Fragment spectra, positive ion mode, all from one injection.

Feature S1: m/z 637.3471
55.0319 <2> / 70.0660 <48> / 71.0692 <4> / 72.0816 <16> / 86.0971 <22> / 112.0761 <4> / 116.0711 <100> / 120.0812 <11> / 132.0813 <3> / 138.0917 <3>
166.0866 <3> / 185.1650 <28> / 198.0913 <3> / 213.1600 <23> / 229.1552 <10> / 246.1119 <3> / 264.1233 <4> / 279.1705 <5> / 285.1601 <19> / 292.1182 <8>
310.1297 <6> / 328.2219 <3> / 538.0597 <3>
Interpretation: Small ions: 120.0812 C8H10N+, 116.0711 C5H10NO2+, 86.0971 C5H12N+. Often a marker: 86.0971 (leucine or isoleucine immonium); isomers are possible. Formula: undetermined. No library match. Eluted at 6.5 min.

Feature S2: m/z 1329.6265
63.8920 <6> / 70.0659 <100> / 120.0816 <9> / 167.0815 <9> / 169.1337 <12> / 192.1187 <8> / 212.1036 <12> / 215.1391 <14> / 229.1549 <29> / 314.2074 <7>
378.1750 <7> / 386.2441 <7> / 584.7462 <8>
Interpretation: Small ions: 169.1337 C9H17N2O+, 167.0815 C8H11N2O2+, 120.0816 C8H10N+, 70.0659 C4H8N+. Often a marker: 70.0659 (proline immonium); isomers are possible. Formula: undetermined. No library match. Eluted at 6.1 min.

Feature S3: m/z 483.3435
70.0659 <8> C4H8N+ / 76.0401 <63> C2H6NO2+ / 81.0706 <6> C6H9+ / 85.0648 <5> C5H9O+ / 105.0707 <6> C8H9+ / 109.1014 <5> C8H13+ / 121.1018 <5> C9H13+ / 145.0286 <7> C9H5O2+ / 145.1017 <6> C11H13+ / 147.1170 <16> C11H15+
149.1327 <4> C11H17+ / 156.0662 <4> C7H10NO3+ / 157.1020 <4> C12H13+ / 158.0818 <10> C7H12NO3+ / 159.1168 <15> C12H15+ / 161.1329 <23> C12H17+ / 173.1327 <12> C13H17+ / 175.1487 <8> C13H19+ / 177.0551 <12> C10H9O3+ / 177.1278 <7> C12H17O+
185.1325 <10> C14H17+ / 197.1334 <5> C15H17+ / 199.1483 <13> C15H19+ / 209.1338 <7> C16H17+ / 211.1481 <6> C16H19+ / 213.1631 <8> / 223.1473 <5> / 227.1439 <6> C16H19O+ / 263.1785 <6> / 309.2581 <5> C23H33+
319.2424 <22> C24H31+ / 337.2530 <49> C24H33O+ / 355.2638 <35> C24H35O2+ / 412.2860 <41> C26H38NO3+ / 430.2960 <100> C26H40NO4+ / 448.3043 <19>
Interpretation: Likely glycohyocholic acid, CC(CCC(=O)NCC(=O)O)C1CCC2C3C(O)C(O)C4CC(O)CCC4(C)C3CCC12C or a close isomer (C26H43NO6, [M+NH4]+). Likely class: Steroids and steroid derivatives. (p = 0.77). Eluted at 8.2 min.
Chance of each structure for C26H43NO6 [M+NH4]+: glycohyocholic acid, CC(CCC(=O)NCC(=O)O)C1CCC2C3C(O)C(O)C4CC(O)CCC4(C)C3CCC12C 42% | CC(CCC(=O)NCC(=O)O)C1CCC2C3(O)CCC4CC(O)CCC4(C)C3CC(O)C12C 6% | CC(CCC(=O)NCC(=O)O)C1CCC2C3CC(O)C4(O)CC(O)CCC4(C)C3CCC12C 5% | something else 47%

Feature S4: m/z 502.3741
57.0708 <10> C4H9+ / 71.0863 <32> C5H11+ / 85.1019 <13> C6H13+ / 87.0447 <7> C4H7O2+ / 89.0604 <100> / 93.0707 <4> C7H9+ / 95.9463 <4> / 121.0653 <51> C8H9O+ / 130.1470 <4> / 133.0863 <56>
147.0813 <6> C10H11O+ / 165.0914 <25> C10H13O2+ / 177.1131 <13> / 183.9308 <4> / 209.1173 <10> C12H17O3+ / 247.2064 <12> C17H27O+ / 291.2321 <32> / 359.2064 <36> C18H31O7+ / 463.1973 <4>
Interpretation: Tentatively CCCCCCCCCc1ccc(OCCOCCOCCOCCOCCOCCO)cc1 or a related isomer (C27H48O7, [M+NH4]+). Likely class: Benzene and substituted derivatives. (p = 0.51). Eluted at 11.4 min.
Chance of each structure for C27H48O7 [M+NH4]+: CCCCCCC(C)(C)c1ccc(OCCOCCOCCOCCOCCOCCO)cc1 21% | CCCCCCCCCc1ccc(OCCOCCOCCOCCOCCOCCO)cc1 14% | something else 65%

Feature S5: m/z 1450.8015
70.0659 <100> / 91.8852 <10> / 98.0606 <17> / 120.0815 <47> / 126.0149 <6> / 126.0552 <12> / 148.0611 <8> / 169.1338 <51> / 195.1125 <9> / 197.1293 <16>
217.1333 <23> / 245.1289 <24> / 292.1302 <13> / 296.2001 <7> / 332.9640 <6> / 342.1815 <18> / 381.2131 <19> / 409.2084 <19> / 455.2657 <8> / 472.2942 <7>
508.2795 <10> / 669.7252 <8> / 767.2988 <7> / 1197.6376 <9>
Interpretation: Small ions: 169.1338 C9H17N2O+, 148.0611 C5H10NO4+, 126.0552 C6H8NO2+, 120.0815 C8H10N+, 98.0606 C5H8NO+. Often a marker: 120.0815 (phenylalanine immonium); isomers are possible. Formula: undetermined. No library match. Eluted at 7.6 min.

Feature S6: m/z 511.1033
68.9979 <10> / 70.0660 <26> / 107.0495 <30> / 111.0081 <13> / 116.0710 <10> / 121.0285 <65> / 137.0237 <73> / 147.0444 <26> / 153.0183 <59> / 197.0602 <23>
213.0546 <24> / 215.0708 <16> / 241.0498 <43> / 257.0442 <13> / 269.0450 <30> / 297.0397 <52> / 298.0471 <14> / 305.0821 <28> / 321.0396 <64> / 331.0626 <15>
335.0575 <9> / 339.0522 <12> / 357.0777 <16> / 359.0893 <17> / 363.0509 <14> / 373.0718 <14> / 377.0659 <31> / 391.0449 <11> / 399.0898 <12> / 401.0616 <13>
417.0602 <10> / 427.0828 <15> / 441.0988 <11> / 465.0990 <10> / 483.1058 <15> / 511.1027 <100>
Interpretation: Losses from the precursor: CH2O2 to 465.0990. Small ions: 116.0710 C5H10NO2+, 111.0081 C5H3O3+, 107.0495 C7H7O+. Formula: undetermined. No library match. Eluted at 8.0 min.

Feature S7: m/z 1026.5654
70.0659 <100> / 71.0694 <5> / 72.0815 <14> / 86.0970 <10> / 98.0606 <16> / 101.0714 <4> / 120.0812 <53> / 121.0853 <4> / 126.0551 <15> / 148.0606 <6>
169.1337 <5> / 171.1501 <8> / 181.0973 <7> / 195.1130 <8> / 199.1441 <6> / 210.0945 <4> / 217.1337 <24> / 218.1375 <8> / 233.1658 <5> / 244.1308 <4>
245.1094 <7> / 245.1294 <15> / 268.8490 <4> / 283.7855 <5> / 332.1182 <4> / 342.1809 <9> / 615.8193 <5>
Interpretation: Small ions: 171.1501 C9H19N2O+, 169.1337 C9H17N2O+, 126.0551 C6H8NO2+, 120.0812 C8H10N+, 98.0606 C5H8NO+, 86.0970 C5H12N+, 72.0815 C4H10N+. Often a marker: 120.0812 (phenylalanine immonium); isomers are possible. Formula: undetermined. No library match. Eluted at 6.0 min.

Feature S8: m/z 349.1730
79.0219 <3> / 86.0970 <6> C5H12N+ / 120.0812 <20> C8H10N+ / 138.0531 <8> C5H9NNaO2+ / 147.1182 <2> / 153.9711 <2> / 156.1012 <2> / 166.0873 <10> C9H12NO2+ / 252.1208 <20> C11H19NNaO4+ / 309.1718 <2>
349.1734 <100> C16H26N2NaO5+ (precursor)
Interpretation: C16H26N2NaO5+; most likely C16H26N2O5 as [M+Na]+. No structure assigned. Likely class: Carboxylic acids and derivatives. This ion alone may not settle the call. (p = 0.86). Eluted at 7.9 min.

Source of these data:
Source: Bacteroides vulgatus
Mass spectrometer: Q Exactive
Treatment: chemical mixture added
Extract: methanol-water 1:1
Strain: ATCC 8482
Time: 18 h
Method: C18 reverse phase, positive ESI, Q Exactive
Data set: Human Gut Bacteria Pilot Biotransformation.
